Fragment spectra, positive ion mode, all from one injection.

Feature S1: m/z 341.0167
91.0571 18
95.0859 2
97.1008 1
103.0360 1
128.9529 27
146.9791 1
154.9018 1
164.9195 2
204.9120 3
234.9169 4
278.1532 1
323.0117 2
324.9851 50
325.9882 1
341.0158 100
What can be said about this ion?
Likely inorganic or metal-containing ion. Elutes at 227 s.

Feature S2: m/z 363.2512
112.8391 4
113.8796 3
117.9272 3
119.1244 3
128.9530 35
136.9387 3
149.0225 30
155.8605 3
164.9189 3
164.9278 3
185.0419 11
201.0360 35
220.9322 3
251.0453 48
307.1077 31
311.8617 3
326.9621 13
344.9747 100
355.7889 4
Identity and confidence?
Best ion formula, uncertain: C22H35O4+. Some main peaks are unassigned, so the spectrum may be mixed. Elutes at 230 s.

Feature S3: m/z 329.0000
90.0624 6
96.9947 11 CH5O3S+
97.1014 3
98.9838 100 C2H4KO2+
133.0850 18 C6H13O3+
134.0890 14
149.0619 6 C6H13O2S+
151.0722 4
158.9633 5
161.9468 3
174.9913 10
175.0782 4
176.9892 8
184.9476 2
187.1090 4
256.8065 3
268.9766 27
269.9758 10
294.9926 4
310.0390 28
311.0410 11
328.9979 4 precursor
Identity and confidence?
Likely formula C10H14N2O4S2 ([M+K]+, ion C10H14KN2O4S2+). A better scan would help confirm this. Elutes at 237 s.

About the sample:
Source: Homo sapiens
Mass spectrometer: LTQ Orbitrap Velos
Preparation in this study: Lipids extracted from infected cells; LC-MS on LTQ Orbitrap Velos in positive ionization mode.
Sample metadata: strain: 2B4; time: 72 h post-infection; method: lipidomics, positive ionization, LTQ Orbitrap Velos; material: cells; dose: MOI 5; treatment: icSARS-CoV infection
Title: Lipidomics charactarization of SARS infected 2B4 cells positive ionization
